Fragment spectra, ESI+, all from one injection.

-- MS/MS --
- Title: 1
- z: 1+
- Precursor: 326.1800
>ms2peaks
72.0810; 0.17 C4H10N+
86.0965; 0.11 C5H12N+
110.0713; 1.00 C5H8N3+
118.0862; 0.19 C5H12NO2+
128.0705; 0.05 C6H10NO2+
132.1018; 0.08 C6H14NO2+
136.0758; 0.03
136.0869; 0.12 C7H10N3+
137.0459; 0.05 C5H5N4O+
138.0661; 0.06 C6H8N3O+
143.1179; 0.14 C7H15N2O+
156.0768; 0.35 C6H10N3O2+
164.0820; 0.04
164.1183; 0.06 C9H14N3+
166.0611; 0.35 C7H8N3O2+
181.1084; 0.20 C8H13N4O+
189.1233; 0.25 C8H17N2O3+
190.1266; 0.04
192.0767; 0.22 C9H10N3O2+
209.1033; 0.60 C9H13N4O2+
209.1378; 0.10
220.1083; 0.12 C11H14N3O2+
227.1139; 0.27 C9H15N4O3+ (loss of C5H9NO)
237.1346; 0.29 C11H17N4O2+ (loss of C3H7NO2)
255.1450; 0.14 C11H19N4O3+ (loss of C3H5NO)
291.1440; 0.04 C14H19N4O3+ (loss of H2O + NH3)
308.1704; 0.04
326.1815; 0.22 precursor
Interpretation: [M+H]+ of C14H23N5O4; a weak lead is CC(NC(=O)C(Cc1cnc[nH]1)NC(=O)C(N)C(C)C)C(=O)O or something close to it. Confidence 0.63. Eluted at 0.3 min.
Candidates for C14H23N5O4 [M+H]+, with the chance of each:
  CC(NC(=O)C(Cc1cnc[nH]1)NC(=O)C(N)C(C)C)C(=O)O, p=63%
  none of these, p=37%

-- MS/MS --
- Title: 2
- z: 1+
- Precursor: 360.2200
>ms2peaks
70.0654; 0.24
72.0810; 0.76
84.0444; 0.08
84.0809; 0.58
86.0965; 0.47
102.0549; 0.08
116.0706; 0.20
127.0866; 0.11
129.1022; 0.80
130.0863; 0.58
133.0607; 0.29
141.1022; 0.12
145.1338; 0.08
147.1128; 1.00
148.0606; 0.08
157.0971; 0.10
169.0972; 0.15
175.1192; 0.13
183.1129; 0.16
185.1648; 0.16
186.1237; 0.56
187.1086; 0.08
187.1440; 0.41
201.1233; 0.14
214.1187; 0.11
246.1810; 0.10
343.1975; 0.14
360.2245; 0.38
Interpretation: Small ions: 147.1128 C6H15N2O2+, 145.1338 C7H17N2O+, 141.1022 C7H13N2O+, 130.0863 C6H12NO2+, 129.1022 C6H13N2O+, 127.0866 C6H11N2O+, 116.0706 C5H10NO2+, 102.0549 C4H8NO2+, 86.0965 C5H12N+, 84.0809 C5H10N+, 84.0444 C4H6NO+, 72.0810 C4H10N+, 70.0654 C4H8N+. Eluted at 0.3 min.

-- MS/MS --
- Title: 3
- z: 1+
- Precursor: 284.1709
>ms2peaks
84.0809; 0.28 C5H10N+
85.0842; 0.09
110.0713; 1.00 C5H8N3+
129.1022; 0.17 C6H13N2O+
130.0863; 0.07 C6H12NO2+
138.0661; 0.03
147.1128; 0.08 C6H15N2O2+
156.0769; 0.25 C6H10N3O2+
248.1506; 0.04 C12H18N5O+ (loss of 2 H2O)
266.1609; 0.15 C12H20N5O2+ (loss of H2O)
284.1716; 0.17 precursor
Interpretation: [M+H]+ of C12H21N5O3; a weak lead is Histidinyl-Lysine, NCCCCC(NC(=O)C(N)Cc1c[nH]cn1)C(=O)O or something close to it. Confidence 0.53. Eluted at 0.3 min.
Candidates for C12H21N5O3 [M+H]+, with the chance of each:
  Histidinyl-Lysine, NCCCCC(NC(=O)C(N)Cc1c[nH]cn1)C(=O)O, p=53%
  none of these, p=47%

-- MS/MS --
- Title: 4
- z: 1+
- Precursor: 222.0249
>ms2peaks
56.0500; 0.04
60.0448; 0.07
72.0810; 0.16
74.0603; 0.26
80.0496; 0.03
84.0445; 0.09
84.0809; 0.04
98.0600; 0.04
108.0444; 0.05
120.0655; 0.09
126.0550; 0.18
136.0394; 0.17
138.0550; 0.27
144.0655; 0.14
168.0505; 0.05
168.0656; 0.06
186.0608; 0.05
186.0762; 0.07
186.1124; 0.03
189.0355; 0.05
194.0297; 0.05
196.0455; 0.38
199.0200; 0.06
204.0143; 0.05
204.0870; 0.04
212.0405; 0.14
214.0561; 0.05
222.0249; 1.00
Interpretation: Precursor loses H2O to 204.0143, CO to 194.0297. Small ions: 60.0448 C2H6NO+. Eluted at 0.3 min.

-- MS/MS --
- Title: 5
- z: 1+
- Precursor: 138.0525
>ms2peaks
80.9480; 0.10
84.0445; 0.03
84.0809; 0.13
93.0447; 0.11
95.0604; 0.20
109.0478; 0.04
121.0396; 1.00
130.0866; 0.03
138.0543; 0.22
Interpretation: Ion formula C5H9NNaO2+; adduct and structure open. Possibly formed in the source. Much of the strong signal is not assigned to this ion. Eluted at 0.2 min.

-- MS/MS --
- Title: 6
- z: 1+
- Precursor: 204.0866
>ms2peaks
60.0448; 0.38 C2H6NO+
70.0654; 0.09 C4H8N+
72.0810; 0.20 C4H10N+
84.0445; 0.35 C4H6NO+
84.0808; 0.09 C5H10N+
86.0965; 0.29 C5H12N+
87.0997; 0.03
112.0756; 0.05 C6H10NO+ (loss of C2H4O4)
112.0869; 0.03
114.0549; 0.26 C5H8NO2+ (loss of C3H6O3)
114.0914; 0.03
115.0866; 0.04
116.0705; 0.03
118.0862; 0.27 C5H12NO2+ (loss of C3H2O3)
129.1022; 0.04
130.0499; 0.36 C5H8NO3+ (loss of C3H6O2)
138.0549; 0.06 C7H8NO2+ (loss of CH6O3)
140.0706; 0.16 C7H10NO2+ (loss of CH2O2 + H2O)
140.1069; 0.05
142.0499; 0.35 C6H8NO3+ (loss of C2H6O2)
158.0812; 0.03
158.1288; 0.03
159.1128; 0.22
168.0655; 0.07 C8H10NO3+ (loss of 2 H2O)
186.0761; 1.00 C8H12NO4+ (loss of H2O)
187.0798; 0.04
187.1067; 0.03
204.0867; 0.11 precursor
Interpretation: C8H14NO5+; most likely C8H13NO5 as [M+H]+. No structure assigned. Confidence 0.83. Eluted at 0.3 min.

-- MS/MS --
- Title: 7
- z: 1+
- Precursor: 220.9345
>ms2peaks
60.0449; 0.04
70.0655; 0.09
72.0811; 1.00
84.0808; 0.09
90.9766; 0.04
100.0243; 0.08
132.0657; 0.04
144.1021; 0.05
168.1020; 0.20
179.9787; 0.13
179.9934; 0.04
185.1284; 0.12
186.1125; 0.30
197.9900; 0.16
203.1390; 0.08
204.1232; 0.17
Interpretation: No annotation. Eluted at 0.2 min.

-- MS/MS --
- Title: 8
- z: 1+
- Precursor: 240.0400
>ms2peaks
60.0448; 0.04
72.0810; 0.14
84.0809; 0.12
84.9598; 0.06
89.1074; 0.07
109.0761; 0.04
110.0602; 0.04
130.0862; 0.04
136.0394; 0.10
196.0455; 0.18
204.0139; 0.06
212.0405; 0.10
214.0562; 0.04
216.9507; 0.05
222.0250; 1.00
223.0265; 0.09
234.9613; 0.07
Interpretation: Unknown. Eluted at 0.3 min.

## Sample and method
Organism: Homo sapiens
Acquired on: Q Exactive
Preparation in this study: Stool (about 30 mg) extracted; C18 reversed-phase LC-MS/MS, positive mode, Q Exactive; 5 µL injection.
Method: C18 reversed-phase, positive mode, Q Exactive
Material: feces
Clinical group: inflammatory bowel disease
Project: SEED - Hyperbaric
Keywords: stool
MassIVE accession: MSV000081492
